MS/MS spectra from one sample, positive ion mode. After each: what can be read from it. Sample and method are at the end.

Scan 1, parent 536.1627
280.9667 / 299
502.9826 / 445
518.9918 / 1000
Reads as siloxane background ion. This scan alone may not settle the call. (p = 0.93). Elutes at 18.4 min.

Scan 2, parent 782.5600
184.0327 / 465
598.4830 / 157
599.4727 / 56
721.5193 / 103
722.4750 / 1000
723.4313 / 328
Ion formula probably C42H82NNaO8P+. This scan alone may not settle the call. Much of the strong signal is not assigned to this ion. Elutes at 18.8 min.

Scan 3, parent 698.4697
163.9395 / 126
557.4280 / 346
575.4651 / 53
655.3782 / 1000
The ion is C36H70NNaO8P+. This scan alone may not settle the call. Much of the strong signal is not assigned to this ion. Elutes at 17.7 min.

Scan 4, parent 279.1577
149.0230 / 1000 C8H5O3+
Ion C16H23O4+, likely [M+H]+ of C16H22O4; structure open. (p = 0.77). Elutes at 17.8 min.
Ranked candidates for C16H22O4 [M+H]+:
Dibutyl phthalate, CCCCOC(=O)c1ccccc1C(=O)OCCCC 27%
Octyl hydrogen phthalate, CCCCCCCCOC(=O)c1ccccc1C(=O)O 7%
Diisobutyl phthalate, CC(C)COC(=O)c1ccccc1C(=O)OCC(C)C 7%
other 59%

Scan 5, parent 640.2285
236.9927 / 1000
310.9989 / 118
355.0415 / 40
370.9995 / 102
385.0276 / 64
Tentative formulas, best first: C32H38N3O9S+ (85% of fragment height). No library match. Elutes at 19.5 min.

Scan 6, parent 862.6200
106.9408 / 41
141.0161 / 49
148.9018 / 50
169.1839 / 48
171.1719 / 48
194.8076 / 53
252.2679 / 65 C17H34N+
264.2680 / 1000 C18H34N+
282.2777 / 103 C18H36NO+
367.7475 / 49
490.5049 / 56
520.5085 / 316 C34H66NO2+
529.6467 / 48
676.6295 / 45
Tentatively the lipid Hex2Cer 34:1;O2 (C46H87NO13, [M+H]+). This scan alone may not settle the call. (p = 0.67). Elutes at 18.0 min.

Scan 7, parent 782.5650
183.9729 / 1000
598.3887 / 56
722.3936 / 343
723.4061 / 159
Ion formula probably C44H81NO8P+. This scan alone may not settle the call. Much of the strong signal is not assigned to this ion. Elutes at 18.6 min.

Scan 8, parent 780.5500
146.9813 / 592 C2H5NaO4P+
575.5016 / 304
597.4844 / 1000
721.4766 / 673 C39H71NaO8P+
780.5498 / 469 C42H80NNaO8P+ (precursor)
Ion C42H80NNaO8P+, likely [M+Na]+ of C42H80NO8P; structure open. (p = 0.82). Elutes at 18.6 min.

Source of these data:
Source: Homo sapiens
Mass spectrometer: LTQ Velos ETD
Preparation in this study: Plasma extracted with MPLEx (chloroform/methanol 2:1); lipids analysed by UPLC CSH column, ESI positive mode, Velos-ETD Orbitrap with HCD/CID fragmentation.
Method: LC-MS/MS lipidomics, positive mode
Clinical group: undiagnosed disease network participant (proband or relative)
Material: blood plasma
Study: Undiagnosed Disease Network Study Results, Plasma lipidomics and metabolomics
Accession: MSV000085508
